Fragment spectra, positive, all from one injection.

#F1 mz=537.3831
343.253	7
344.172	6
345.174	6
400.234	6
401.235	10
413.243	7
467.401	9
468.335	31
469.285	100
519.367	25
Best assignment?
Ion formula probably C35H51O4+. The selected precursor is its M+2 isotope peak. RT 12.2 min.

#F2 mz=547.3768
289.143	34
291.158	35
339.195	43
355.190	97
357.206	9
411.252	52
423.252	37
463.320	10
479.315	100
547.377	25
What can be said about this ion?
Ion formula probably C36H51O4+. This ion alone may not settle the call. (p = 0.71). RT 12.3 min.
Peaks: 547.377 precursor | 479.315 C31H43O4+ (loss of C5H8) | 463.320 C31H43O3+ (loss of C5H8O) | 423.252 C27H35O4+ | 411.252 C26H35O4+ | 357.206 C22H29O4+ | 355.190 C22H27O4+ | 339.195 C22H27O3+ | 291.158 C17H23O4+ | 289.143 C17H21O4+

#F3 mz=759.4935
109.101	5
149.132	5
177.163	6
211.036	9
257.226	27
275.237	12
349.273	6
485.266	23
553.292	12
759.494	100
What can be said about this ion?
Formula candidates: C44H72O8P+ 0.36. Low-mass fragments fit 149.132 C11H17+, 109.101 C8H13+. RT 12.3 min.

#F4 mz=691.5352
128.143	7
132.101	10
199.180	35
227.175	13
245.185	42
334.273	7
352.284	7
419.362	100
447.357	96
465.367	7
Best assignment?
Ion formula probably C39H71N4O6+. (p = 0.54). RT 12.3 min.
Peaks: 465.367 C27H49N2O4+ | 447.357 C27H47N2O3+ | 419.362 C26H47N2O2+ | 352.284 C21H38NO3+ | 334.273 C21H36NO2+ | 245.185 C12H25N2O3+ | 227.175 C12H23N2O2+ | 199.180 C11H23N2O+ | 132.101 C6H14NO2+ | 128.143 C8H18N+

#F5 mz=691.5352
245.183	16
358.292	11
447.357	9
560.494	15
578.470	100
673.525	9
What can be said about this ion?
Reads as inorganic or metal-containing ion. This scan alone may not settle the call. (p = 0.77). RT 12.3 min.

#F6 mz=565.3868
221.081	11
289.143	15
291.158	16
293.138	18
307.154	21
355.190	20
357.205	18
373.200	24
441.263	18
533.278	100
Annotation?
Ion formula C36H53O5+; adduct and structure open. Likely class: Prenol lipids. (p = 0.92). RT 12.3 min.
Peaks: 441.263 C27H37O5+ | 373.200 C22H29O5+ | 357.205 C22H29O4+ | 355.190 C22H27O4+ | 307.154 C17H23O5+ | 293.138 C16H21O5+ | 291.158 C17H23O4+ | 289.143 C17H21O4+ | 221.081 C12H13O4+

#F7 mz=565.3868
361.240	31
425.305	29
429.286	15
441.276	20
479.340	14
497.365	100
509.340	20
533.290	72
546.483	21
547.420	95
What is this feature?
Ion formula C36H53O5+; adduct and structure open. This scan alone may not settle the call. Some main peaks are unassigned, so the spectrum may be mixed. RT 12.3 min.

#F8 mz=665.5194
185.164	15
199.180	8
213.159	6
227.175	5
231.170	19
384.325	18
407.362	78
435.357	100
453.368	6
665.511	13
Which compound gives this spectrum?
Ion C37H69N4O6+, likely [M+H]+ of C37H68N4O6; structure open. (p = 0.86). RT 12.4 min.
Peaks: 665.511 precursor | 453.368 C26H49N2O4+ | 435.357 C26H47N2O3+ | 407.362 C25H47N2O2+ | 384.325 C26H42NO+ | 231.170 C11H23N2O3+ | 227.175 C12H23N2O2+ | 213.159 C11H21N2O2+ | 199.180 C11H23N2O+ | 185.164 C10H21N2O+

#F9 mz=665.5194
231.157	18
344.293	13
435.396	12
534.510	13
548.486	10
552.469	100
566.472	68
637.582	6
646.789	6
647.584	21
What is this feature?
Ion formula probably C37H69N4O6+. This scan alone may not settle the call. RT 12.4 min.

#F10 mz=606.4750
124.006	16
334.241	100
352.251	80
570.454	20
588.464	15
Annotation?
Ion C33H68NO6S+, likely [M+H]+ of C33H67NO6S; structure open. Likely class: Fatty Acyls. (p = 0.86). RT 12.4 min.
Peaks: 588.464 C33H66NO5S+ (loss of H2O) | 570.454 C33H64NO4S+ (loss of 2 H2O) | 352.251 C17H38NO4S+ | 334.241 C17H36NO3S+ | 124.006 C2H6NO3S+
Possible structures for C33H67NO6S [M+H]+ (probability): CC(C)CCCCCCCCCCCC(O)C(=O)NC(CS(=O)(=O)O)C(O)CCCCCCCCCCCC(C)C (in silico): 0.07 | CCCCCCCCCCCCCCC(O)C(=O)NC(CS(=O)(=O)O)C(O)CCCCCCCCCCCCCC: 0.04 | other: 0.89

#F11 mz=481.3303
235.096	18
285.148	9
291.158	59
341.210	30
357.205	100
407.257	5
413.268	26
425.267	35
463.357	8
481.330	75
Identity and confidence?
Ion formula probably C31H45O4+. (p = 0.88). RT 12.4 min.
Peaks: 481.330 precursor | 425.267 C27H37O4+ (loss of C4H8) | 413.268 C26H37O4+ (loss of C5H8) | 407.257 C27H35O3+ (loss of C4H10O) | 357.205 C22H29O4+ | 341.210 C22H29O3+ | 291.158 C17H23O4+ | 285.148 C18H21O3+ | 235.096 C13H15O4+

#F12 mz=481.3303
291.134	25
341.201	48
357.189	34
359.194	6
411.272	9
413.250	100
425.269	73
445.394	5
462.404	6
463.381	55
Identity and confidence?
Ion formula probably C31H45O4+. This scan alone may not settle the call. Some main peaks are unassigned, so the spectrum may be mixed. RT 12.4 min.

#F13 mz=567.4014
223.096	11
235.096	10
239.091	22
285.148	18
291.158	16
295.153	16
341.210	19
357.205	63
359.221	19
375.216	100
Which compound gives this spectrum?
Ion C36H55O5+, likely [M+H]+ of C36H54O5; structure open. Likely class: Prenol lipids. (p = 0.90). RT 12.4 min.
Peaks: 375.216 C22H31O5+ | 359.221 C22H31O4+ | 357.205 C22H29O4+ | 341.210 C22H29O3+ | 295.153 C16H23O5+ | 291.158 C17H23O4+ | 285.148 C18H21O3+ | 239.091 C12H15O5+ | 235.096 C13H15O4+ | 223.096 C12H15O4+
Possible structures for C36H54O5 [M+H]+ (probability): CCC(C)C(=O)C12C(=O)C3(CC=C(C)CCC=C(C)C)CC(CC(C(C)(C)O)C(CC=C(C)C)(C3=O)C1=O)C2(C)C: 0.06 | CCC(C)C(=O)C1C(=O)C2(CC=C(C)C)OC(=O)C(CC=C(C)CCC=C(C)C)(CC(CC=C(C)C)C1(C)C)C2=O: 0.04 | other: 0.90

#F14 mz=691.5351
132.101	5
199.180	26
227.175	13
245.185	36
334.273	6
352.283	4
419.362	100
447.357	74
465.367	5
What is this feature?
Ion formula probably C39H71N4O6+. (p = 0.54). RT 12.5 min.
Peaks: 465.367 C27H49N2O4+ | 447.357 C27H47N2O3+ | 419.362 C26H47N2O2+ | 352.283 C21H38NO3+ | 334.273 C21H36NO2+ | 245.185 C12H25N2O3+ | 227.175 C12H23N2O2+ | 199.180 C11H23N2O+ | 132.101 C6H14NO2+

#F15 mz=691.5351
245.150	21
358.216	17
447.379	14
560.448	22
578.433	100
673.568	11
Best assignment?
Reads as inorganic or metal-containing ion. This scan alone may not settle the call. (p = 0.78). RT 12.5 min.

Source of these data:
Source given for the study: soil microbial community
MS platform: LTQ Orbitrap Velos Pro
Treatment: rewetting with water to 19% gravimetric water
Material: arid grassland soil
Time: 30 min after wet-up
Method: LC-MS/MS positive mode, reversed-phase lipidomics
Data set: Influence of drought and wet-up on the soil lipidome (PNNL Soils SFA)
